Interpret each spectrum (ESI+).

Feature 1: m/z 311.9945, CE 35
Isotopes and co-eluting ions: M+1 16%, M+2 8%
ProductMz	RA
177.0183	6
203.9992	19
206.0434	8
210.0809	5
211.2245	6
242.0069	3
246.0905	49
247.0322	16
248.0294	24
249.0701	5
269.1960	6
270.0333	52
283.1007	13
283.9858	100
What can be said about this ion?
Reads as inorganic or metal-containing ion. A better scan would help confirm this. Eluted at 2.2 min.

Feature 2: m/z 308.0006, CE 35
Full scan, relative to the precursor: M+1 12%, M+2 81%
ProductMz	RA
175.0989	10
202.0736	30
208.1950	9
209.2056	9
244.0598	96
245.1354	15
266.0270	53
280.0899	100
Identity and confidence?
Reads as inorganic or metal-containing ion. A better scan would help confirm this. Eluted at 2.2 min.

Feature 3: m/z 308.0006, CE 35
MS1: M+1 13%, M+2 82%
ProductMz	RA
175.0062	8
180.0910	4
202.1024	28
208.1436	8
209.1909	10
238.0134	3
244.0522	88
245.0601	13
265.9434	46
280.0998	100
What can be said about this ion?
Reads as inorganic or metal-containing ion. A better scan would help confirm this. Eluted at 2.2 min.

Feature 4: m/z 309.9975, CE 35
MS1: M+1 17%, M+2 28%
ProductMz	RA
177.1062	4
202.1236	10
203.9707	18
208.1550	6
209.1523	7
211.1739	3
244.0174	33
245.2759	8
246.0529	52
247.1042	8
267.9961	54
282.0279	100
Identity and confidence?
Reads as inorganic or metal-containing ion. A better scan would help confirm this. Eluted at 2.2 min.

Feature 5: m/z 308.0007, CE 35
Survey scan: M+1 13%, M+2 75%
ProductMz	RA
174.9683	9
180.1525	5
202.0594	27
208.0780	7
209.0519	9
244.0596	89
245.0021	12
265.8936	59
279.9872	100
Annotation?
Reads as inorganic or metal-containing ion. A better scan would help confirm this. Eluted at 2.1 min.

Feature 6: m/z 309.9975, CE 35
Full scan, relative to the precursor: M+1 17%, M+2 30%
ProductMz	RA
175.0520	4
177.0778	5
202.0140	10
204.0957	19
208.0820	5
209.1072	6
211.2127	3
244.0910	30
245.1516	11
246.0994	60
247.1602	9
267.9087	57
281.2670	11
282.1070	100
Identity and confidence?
Reads as inorganic or metal-containing ion. A better scan would help confirm this. Eluted at 2.2 min.

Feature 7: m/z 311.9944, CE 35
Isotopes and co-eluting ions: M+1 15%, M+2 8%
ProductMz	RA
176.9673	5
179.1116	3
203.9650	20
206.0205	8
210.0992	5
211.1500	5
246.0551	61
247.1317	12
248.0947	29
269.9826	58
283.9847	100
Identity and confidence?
Reads as inorganic or metal-containing ion. A better scan would help confirm this. Eluted at 2.1 min.

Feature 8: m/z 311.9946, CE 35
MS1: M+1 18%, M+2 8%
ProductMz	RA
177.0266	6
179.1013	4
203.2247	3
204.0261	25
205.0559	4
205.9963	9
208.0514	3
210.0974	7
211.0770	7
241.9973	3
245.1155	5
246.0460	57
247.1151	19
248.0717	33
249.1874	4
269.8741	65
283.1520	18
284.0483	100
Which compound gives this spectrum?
Reads as inorganic or metal-containing ion. A better scan would help confirm this. Eluted at 2.2 min.

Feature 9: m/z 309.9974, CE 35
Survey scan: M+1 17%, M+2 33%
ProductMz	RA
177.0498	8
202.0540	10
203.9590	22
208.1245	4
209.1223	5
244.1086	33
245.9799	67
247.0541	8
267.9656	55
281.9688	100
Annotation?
Reads as inorganic or metal-containing ion. A better scan would help confirm this. Eluted at 2.2 min.

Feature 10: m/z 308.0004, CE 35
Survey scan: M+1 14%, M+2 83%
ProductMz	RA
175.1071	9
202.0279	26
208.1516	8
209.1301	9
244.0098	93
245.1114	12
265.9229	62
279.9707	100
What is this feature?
Reads as inorganic or metal-containing ion. A better scan would help confirm this. Eluted at 2.3 min.

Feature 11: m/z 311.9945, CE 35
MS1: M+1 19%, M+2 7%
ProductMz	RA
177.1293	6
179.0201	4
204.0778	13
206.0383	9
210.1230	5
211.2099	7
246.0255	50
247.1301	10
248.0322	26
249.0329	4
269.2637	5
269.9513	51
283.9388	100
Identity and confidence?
Reads as inorganic or metal-containing ion. A better scan would help confirm this. Eluted at 2.2 min.

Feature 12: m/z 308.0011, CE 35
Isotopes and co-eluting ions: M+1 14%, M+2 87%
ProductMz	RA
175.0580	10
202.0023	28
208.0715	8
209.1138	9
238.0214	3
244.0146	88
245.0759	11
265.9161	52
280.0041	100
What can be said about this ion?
Reads as inorganic or metal-containing ion. A better scan would help confirm this. Eluted at 2.1 min.

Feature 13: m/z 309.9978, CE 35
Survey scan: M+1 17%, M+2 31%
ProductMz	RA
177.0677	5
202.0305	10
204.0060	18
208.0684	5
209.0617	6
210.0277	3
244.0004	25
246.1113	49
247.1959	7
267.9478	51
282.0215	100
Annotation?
Reads as inorganic or metal-containing ion. A better scan would help confirm this. Eluted at 2.1 min.

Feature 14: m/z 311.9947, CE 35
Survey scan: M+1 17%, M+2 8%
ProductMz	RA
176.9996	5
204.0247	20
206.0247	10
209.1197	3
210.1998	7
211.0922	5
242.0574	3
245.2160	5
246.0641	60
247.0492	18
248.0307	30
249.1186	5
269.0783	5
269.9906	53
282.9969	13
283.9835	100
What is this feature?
Reads as inorganic or metal-containing ion. A better scan would help confirm this. Eluted at 2.1 min.

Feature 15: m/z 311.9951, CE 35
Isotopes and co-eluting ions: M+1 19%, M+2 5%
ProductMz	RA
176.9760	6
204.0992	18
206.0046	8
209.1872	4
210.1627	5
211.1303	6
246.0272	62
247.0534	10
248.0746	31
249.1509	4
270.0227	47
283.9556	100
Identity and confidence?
Reads as inorganic or metal-containing ion. A better scan would help confirm this. Eluted at 2.2 min.

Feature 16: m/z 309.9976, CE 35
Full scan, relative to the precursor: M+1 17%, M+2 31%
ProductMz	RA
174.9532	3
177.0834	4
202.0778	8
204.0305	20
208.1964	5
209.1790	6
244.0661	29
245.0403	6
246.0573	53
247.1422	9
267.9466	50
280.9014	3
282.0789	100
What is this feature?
Reads as inorganic or metal-containing ion. A better scan would help confirm this. Eluted at 2.1 min.

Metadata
Species named by the depositors: Brassica oleracea var. capitata
Acquired on: LTQ-FT (Thermo Fisher Scientific)
Sample: cultivar: Kanroku; organism: Brassica oleracea var. capitata; tissue: leaf
Dataset: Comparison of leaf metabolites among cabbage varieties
